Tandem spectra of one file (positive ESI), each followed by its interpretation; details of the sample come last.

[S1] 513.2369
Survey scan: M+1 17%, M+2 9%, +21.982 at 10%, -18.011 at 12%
{(99.0548, 68) C4H7N2O+;(113.0594, 79) C6H9O2+;(142.0858, 128) C7H12NO2+;(243.1172, 67);(261.1265, 700);(262.1251, 65);(359.1056, 113) C11H24N2O7PS+ (*SCCNC(=O)CCNC(=O)C(O)C(C)(C)COP(=O)(O)O);(415.2598, 999) C21H39N2O4S+ (*CC(C)(C)C(O)C(=O)NCCC(=O)NCCSC(=O)CCCCCCCCC);(416.2633, 191);(417.2615, 73)}
What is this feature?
Likely decanoyl-4'-phosphopantetheine, CCCCCCCCCC(=O)SCCNC(=O)CCNC(=O)C(O)C(C)(C)COP(=O)(O)O (C21H41N2O8PS, [M+H]+). (p = 0.71). Observed at 741 s. Energy setting: 15.
Structure candidates for C21H41N2O8PS [M+H]+, most likely first: decanoyl-4'-phosphopantetheine, CCCCCCCCCC(=O)SCCNC(=O)CCNC(=O)C(O)C(C)(C)COP(=O)(O)O: 0.71 | not listed: 0.29

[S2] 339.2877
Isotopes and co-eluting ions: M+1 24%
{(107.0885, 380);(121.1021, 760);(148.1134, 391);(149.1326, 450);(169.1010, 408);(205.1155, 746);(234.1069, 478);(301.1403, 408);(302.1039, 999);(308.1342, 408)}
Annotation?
No formula scored well. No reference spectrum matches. Observed at 749 s. Energy setting: 15.

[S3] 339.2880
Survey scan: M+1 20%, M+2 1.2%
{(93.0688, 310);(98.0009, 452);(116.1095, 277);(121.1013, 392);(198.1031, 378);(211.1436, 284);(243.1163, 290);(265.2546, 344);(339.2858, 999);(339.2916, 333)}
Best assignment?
No formula scored well. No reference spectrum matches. Observed at 785 s. Energy setting: 15.

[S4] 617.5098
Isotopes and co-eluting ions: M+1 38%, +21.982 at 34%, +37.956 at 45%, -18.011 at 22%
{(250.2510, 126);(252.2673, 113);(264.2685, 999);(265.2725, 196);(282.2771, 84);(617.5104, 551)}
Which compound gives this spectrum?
Ranked ion formulas (unconfirmed): C34H69N2O7+ (score 0.63, explains 83%). Top candidate: [M+H]+ of C34H68N2O7. Under C34H69N2O7+: fragment formulas: 282.2771 C18H36NO+, 264.2685 C18H34N+, 252.2673 C17H34N+, 250.2510 C17H32N+. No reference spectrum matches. Observed at 816 s. Energy setting: 15.

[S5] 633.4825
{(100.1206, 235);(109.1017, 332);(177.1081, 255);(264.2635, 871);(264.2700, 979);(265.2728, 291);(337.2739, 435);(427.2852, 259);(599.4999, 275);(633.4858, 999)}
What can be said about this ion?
No formula scored well. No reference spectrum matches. The spectrum may be mixed. Observed at 851 s. Energy setting: 15.

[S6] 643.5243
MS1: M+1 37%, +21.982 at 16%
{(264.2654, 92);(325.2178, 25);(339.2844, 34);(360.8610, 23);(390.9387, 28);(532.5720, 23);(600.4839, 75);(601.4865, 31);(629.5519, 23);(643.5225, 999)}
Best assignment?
Ranked ion formulas (unconfirmed): C36H71N2O7+ (score 0.08, explains 67%). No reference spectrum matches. Observed at 857 s. Energy setting: 15.

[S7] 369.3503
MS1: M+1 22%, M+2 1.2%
{(81.0701, 221) C6H9+;(91.0515, 224);(119.0845, 462) C9H11+;(133.1008, 348) C10H13+;(147.1157, 229) C11H15+;(149.1328, 245) C11H17+;(189.1638, 348) C14H21+;(229.1937, 456) C17H25+;(287.2751, 237) C21H35+;(369.3492, 999) C27H45+ precursor}
What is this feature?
Tentative composition C27H45+. This scan alone may not settle the call. (p = 0.76). Observed at 860 s. Energy setting: 15.

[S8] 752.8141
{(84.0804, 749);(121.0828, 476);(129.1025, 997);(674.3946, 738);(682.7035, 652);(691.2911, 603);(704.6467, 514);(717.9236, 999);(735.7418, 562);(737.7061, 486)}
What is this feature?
No formula scored well. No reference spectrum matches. The spectrum may be mixed. Observed at 885 s. Energy setting: 15.

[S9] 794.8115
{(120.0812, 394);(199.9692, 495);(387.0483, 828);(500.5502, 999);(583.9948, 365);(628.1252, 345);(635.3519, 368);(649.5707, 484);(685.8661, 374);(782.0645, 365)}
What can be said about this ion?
No formula scored well. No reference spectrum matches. The spectrum may be mixed. Observed at 886 s. Energy setting: 15.

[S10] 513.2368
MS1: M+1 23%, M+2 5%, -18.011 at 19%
{(99.0555, 130) C4H7N2O+;(135.0385, 340);(159.0593, 65) C6H11N2OS+;(184.0954, 71) C9H14NO3+;(229.1129, 151);(261.1275, 530);(415.2603, 999) C21H39N2O4S+ (*CC(C)(C)C(O)C(=O)NCCC(=O)NCCSC(=O)CCCCCCCCC);(416.2644, 406);(417.2551, 120);(513.2309, 77)}
Identity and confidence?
Likely decanoyl-4'-phosphopantetheine, CCCCCCCCCC(=O)SCCNC(=O)CCNC(=O)C(O)C(C)(C)COP(=O)(O)O (C21H41N2O8PS, [M+H]+). Class: Carboxylic acids and derivatives. (p = 0.71). Observed at 887 s. Energy setting: 15.
Structure candidates for C21H41N2O8PS [M+H]+, most likely first: decanoyl-4'-phosphopantetheine, CCCCCCCCCC(=O)SCCNC(=O)CCNC(=O)C(O)C(C)(C)COP(=O)(O)O: 0.71 | not listed: 0.29

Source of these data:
Instrument: Waters SYNAPT G2-S
